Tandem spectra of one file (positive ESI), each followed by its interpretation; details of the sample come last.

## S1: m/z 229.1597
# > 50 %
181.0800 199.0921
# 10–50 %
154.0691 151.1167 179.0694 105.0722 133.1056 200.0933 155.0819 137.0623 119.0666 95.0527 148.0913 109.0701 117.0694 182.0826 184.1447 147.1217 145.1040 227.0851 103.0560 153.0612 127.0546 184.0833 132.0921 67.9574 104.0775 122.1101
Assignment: By mass alone: 127.0546 C10H7+, 117.0694 C9H9+. Formula: undetermined. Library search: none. Observed at 214 s.

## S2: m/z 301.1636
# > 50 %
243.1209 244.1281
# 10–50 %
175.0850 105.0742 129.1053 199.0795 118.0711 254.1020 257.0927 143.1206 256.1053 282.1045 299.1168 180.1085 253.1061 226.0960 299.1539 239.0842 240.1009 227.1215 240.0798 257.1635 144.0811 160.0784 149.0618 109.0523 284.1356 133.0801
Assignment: Neutral losses: NH3 to 284.1356, C2H7N to 256.1053. By mass alone: 144.0811 C10H10N+. Formula: undetermined. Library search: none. Observed at 222 s.

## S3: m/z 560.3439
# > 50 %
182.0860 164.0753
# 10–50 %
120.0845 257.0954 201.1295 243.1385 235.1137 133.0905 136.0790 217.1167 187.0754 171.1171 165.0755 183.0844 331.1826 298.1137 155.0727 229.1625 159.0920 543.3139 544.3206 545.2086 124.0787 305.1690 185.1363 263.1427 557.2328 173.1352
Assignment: Neutral losses: NH3 to 543.3139. By mass alone: 171.1171 C13H15+. Formula: undetermined. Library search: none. Observed at 227 s.

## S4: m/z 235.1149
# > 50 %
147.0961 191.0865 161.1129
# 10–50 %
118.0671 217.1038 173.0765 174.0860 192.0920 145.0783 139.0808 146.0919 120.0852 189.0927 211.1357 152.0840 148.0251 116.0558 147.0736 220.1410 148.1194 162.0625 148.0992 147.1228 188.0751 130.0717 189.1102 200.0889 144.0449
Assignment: Neutral losses: H2O to 217.1038, CH2O2 to 189.1102. By mass alone: 147.1228 C5H15N4O+. Formula: undetermined. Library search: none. Observed at 230 s.

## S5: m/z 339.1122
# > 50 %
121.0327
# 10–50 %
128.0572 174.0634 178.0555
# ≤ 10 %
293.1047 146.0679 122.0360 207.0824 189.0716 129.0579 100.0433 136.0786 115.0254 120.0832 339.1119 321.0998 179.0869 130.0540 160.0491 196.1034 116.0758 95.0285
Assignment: Ranked ion formulas (unconfirmed): C14H19N4O4S+ (score 0.43, explains 89%); C10H25N2NaO5PS+ (score 0.09, explains 100%). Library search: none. Observed at 233 s.

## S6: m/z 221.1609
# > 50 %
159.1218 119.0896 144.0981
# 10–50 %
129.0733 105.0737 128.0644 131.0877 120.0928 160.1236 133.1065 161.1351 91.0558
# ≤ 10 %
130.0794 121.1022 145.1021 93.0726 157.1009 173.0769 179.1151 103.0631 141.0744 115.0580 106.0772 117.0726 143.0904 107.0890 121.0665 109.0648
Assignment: Formula: undetermined. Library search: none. Observed at 236 s.

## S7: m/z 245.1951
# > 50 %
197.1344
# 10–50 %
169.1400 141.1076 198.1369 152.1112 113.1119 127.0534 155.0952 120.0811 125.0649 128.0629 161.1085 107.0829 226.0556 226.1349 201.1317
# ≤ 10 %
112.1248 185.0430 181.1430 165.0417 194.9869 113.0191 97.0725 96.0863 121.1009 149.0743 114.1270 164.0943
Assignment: By mass alone: 114.1270 C7H16N+. Formula: undetermined. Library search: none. Observed at 244 s.

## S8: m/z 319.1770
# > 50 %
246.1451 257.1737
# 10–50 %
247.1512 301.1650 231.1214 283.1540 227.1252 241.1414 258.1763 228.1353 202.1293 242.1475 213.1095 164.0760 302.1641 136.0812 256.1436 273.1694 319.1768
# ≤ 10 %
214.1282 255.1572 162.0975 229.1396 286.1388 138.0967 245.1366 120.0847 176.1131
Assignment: Neutral losses: H2O to 301.1650, 2 H2O to 283.1540, CH2O2 to 273.1694. Formula: undetermined. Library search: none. Observed at 247 s.

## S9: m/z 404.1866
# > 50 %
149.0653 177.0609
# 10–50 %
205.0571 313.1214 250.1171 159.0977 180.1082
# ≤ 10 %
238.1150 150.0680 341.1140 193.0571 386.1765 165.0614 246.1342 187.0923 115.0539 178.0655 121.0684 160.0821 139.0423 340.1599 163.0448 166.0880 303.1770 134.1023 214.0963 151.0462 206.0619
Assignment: Neutral losses: C3H9NO2 to 313.1214. By mass alone: 115.0539 C9H7+. Formula: undetermined. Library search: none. Observed at 255 s.

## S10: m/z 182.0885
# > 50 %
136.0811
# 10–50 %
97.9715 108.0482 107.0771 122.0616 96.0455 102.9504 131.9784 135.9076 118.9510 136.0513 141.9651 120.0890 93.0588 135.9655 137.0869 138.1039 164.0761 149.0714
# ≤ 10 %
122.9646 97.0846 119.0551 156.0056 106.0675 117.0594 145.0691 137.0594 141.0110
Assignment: Formula: undetermined. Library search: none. Observed at 256 s.

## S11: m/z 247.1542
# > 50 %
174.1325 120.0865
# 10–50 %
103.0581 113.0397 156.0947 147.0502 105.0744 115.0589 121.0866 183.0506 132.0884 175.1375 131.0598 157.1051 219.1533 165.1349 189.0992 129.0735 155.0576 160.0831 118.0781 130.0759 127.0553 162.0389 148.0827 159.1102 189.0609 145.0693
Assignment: By mass alone: 131.0598 C8H7N2+. Formula: undetermined. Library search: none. Observed at 263 s.

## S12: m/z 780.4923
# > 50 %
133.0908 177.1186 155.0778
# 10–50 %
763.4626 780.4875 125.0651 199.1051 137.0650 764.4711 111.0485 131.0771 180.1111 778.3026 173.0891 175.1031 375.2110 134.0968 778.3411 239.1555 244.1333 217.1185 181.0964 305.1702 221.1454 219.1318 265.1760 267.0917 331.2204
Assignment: Neutral losses: NH3 to 763.4626. Formula: undetermined. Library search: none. Observed at 265 s.

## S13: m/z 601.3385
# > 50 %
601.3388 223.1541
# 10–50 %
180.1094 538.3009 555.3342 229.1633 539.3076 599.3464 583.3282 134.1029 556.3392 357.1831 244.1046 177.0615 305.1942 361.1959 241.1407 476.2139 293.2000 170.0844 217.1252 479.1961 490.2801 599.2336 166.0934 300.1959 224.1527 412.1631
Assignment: Neutral losses: H2O to 583.3282, CH2O2 to 555.3342. Formula: undetermined. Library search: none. Observed at 275 s.

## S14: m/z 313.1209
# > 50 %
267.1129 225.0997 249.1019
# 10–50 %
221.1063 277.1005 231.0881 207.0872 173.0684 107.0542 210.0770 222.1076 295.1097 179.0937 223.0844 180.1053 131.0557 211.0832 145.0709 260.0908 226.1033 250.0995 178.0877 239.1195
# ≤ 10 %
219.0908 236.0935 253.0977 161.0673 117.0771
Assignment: Neutral losses: H2O to 295.1097, 2 H2O to 277.1005, C2H2O3 to 239.1195. Formula: undetermined. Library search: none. Observed at 284 s.

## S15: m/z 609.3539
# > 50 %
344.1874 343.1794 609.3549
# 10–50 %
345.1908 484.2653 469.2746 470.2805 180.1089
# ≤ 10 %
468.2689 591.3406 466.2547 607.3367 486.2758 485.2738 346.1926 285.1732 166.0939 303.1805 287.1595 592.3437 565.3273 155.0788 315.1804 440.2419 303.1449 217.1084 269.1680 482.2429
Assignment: Ranked ion formulas (unconfirmed): C35H49N2O7+ (score 0.46, explains 93%). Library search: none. Observed at 286 s.

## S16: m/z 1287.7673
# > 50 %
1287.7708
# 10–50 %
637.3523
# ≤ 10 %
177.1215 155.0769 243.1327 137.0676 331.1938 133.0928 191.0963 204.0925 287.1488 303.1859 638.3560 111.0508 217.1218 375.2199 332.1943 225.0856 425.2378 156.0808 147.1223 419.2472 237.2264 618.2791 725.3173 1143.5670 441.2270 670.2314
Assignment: By mass alone: 156.0808 C11H10N+, 147.1223 C5H15N4O+. Formula: undetermined. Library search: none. Observed at 296 s.

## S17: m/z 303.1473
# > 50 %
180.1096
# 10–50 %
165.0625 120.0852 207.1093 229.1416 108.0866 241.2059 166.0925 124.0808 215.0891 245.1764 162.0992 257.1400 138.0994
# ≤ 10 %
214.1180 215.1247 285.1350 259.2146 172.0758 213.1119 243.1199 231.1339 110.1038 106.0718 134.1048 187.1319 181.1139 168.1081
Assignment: Neutral losses: CH2O2 to 257.1400. Ranked ion formulas (unconfirmed): C13H24N2O4P+ (score 0.18, explains 42%). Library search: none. Observed at 297 s.

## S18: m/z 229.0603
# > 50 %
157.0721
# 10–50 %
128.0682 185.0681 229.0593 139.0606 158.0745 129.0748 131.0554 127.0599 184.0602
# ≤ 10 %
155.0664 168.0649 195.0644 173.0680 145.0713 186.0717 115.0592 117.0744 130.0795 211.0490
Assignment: Tentative composition C12H9N2O3+. The call may need more than this one scan. Much of the strong signal is not assigned to this ion. Observed at 303 s.

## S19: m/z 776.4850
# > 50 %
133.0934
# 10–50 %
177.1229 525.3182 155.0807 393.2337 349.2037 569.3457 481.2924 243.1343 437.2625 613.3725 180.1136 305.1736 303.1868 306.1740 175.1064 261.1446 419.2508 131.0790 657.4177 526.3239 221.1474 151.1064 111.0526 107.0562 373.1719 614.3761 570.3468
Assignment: By mass alone: 151.1064 C5H15N2O3+. Formula: undetermined. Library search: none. Observed at 313 s.

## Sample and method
Organisms in the study include: Homo sapiens, Rattus norvegicus
Acquired on: maXis
Preparation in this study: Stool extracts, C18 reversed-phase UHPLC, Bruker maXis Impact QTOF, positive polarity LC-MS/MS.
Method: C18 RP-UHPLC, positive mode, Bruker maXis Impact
Material: stool
Title: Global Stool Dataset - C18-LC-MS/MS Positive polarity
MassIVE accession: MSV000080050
